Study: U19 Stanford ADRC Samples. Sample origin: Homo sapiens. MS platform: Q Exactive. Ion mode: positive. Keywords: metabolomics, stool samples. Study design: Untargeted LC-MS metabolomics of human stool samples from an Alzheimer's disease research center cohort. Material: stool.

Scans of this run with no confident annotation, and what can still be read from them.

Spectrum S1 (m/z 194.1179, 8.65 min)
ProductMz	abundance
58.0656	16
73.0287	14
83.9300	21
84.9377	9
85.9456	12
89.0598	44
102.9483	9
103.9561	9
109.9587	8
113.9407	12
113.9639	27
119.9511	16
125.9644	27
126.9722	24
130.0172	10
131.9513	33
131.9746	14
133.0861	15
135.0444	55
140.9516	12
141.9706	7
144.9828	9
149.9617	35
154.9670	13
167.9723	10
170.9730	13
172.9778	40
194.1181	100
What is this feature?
Ion formula probably C11H16NO2+. This scan alone may not settle the call. Much of the strong signal is not assigned to this ion.

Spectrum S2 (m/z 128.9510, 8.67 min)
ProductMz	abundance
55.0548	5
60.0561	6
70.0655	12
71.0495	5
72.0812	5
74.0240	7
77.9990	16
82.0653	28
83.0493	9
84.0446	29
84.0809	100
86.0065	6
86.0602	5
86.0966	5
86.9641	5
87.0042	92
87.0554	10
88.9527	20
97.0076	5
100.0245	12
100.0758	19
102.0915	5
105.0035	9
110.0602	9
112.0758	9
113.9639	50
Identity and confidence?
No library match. Formula: undetermined.

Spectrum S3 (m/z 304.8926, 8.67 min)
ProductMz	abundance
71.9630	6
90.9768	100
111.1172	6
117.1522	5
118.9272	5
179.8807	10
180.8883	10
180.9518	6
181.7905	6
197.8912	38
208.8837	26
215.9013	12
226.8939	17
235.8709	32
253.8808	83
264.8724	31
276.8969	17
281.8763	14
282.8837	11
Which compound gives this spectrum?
Likely inorganic or metal-containing ion. (p = 0.80)

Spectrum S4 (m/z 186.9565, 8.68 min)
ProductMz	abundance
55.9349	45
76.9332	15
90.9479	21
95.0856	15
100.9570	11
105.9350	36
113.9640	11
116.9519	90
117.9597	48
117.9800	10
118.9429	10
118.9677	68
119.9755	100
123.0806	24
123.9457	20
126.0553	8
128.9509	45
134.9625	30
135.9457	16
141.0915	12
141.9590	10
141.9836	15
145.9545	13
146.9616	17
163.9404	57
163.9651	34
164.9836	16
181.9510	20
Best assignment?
Likely inorganic or metal-containing ion. (p = 0.80)

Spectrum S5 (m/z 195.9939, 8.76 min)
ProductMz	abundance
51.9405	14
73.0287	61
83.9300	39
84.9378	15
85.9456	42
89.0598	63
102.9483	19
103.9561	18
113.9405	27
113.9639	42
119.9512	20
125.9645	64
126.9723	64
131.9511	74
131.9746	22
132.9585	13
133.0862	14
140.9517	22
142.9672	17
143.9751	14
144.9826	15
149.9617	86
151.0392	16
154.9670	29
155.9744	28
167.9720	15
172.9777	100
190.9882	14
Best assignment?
Likely inorganic or metal-containing ion. (p = 0.80)

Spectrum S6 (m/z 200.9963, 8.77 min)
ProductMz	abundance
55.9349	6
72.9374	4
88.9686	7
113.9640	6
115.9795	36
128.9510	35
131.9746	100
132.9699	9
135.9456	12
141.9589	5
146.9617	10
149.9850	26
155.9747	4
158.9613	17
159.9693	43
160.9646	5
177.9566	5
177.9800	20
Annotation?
Likely inorganic or metal-containing ion. (p = 0.80)

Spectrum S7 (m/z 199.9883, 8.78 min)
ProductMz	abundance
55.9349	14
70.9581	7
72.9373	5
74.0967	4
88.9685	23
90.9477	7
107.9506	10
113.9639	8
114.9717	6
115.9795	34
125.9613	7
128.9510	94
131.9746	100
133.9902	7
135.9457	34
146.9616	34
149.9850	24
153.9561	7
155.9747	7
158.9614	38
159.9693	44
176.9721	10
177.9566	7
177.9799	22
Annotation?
Likely inorganic or metal-containing ion. (p = 0.80)

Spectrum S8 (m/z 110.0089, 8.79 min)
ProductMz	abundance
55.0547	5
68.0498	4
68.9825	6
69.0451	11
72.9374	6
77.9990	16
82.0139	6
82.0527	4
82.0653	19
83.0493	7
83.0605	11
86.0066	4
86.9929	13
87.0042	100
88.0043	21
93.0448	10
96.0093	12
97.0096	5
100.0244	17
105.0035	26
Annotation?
Probably not a sample metabolite as such: magnesium adduct ion, MgC3H4NO2+. (p = 0.79)

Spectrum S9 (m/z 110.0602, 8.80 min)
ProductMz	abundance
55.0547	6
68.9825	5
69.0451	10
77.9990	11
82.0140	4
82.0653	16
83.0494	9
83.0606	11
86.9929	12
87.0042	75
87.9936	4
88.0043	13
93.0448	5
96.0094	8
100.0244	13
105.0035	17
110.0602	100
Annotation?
Composition C6H8NO+; not identified further. This scan alone may not settle the call.

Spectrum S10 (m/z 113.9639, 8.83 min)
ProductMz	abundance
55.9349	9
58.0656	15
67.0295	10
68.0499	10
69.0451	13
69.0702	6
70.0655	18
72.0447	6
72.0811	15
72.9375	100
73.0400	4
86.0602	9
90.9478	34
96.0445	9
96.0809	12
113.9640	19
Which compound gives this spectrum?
Probably not a sample metabolite as such: iron adduct ion, FeC2H4NO+. (p = 0.97)

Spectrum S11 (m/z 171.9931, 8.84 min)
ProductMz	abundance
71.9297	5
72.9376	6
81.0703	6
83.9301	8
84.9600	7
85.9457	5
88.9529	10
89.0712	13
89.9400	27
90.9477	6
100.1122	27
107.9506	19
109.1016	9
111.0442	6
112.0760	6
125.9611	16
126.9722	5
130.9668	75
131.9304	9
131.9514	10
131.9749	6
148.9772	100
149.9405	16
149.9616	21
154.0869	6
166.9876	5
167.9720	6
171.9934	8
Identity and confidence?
Likely inorganic or metal-containing ion. (p = 0.65)

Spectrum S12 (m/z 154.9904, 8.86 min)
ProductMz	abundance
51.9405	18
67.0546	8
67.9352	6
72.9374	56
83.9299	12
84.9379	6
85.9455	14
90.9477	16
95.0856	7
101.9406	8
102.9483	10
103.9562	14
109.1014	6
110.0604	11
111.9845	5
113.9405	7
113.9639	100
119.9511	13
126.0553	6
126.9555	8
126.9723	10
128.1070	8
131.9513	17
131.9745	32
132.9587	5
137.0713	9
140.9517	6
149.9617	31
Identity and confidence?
Likely inorganic or metal-containing ion. (p = 0.80)

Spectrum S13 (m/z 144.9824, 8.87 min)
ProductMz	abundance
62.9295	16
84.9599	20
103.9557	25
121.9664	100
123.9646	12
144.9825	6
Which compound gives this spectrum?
Likely inorganic or metal-containing ion. (p = 0.80)

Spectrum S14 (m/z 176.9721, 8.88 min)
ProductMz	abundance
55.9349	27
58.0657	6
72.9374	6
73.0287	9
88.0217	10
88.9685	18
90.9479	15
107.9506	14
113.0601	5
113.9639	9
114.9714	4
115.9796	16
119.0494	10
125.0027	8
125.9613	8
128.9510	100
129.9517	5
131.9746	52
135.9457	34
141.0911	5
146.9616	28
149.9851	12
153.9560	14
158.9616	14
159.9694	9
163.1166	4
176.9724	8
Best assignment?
Likely inorganic or metal-containing ion. (p = 0.80)

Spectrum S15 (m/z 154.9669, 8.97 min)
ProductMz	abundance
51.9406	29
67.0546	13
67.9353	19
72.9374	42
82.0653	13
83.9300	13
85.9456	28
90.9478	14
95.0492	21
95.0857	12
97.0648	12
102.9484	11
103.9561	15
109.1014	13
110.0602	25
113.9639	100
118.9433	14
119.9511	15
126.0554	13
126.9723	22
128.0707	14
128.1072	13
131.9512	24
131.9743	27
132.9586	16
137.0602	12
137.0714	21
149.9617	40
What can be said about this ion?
Probably not a sample metabolite as such: iron adduct ion, FeC4H5NO2+. (p = 0.97)
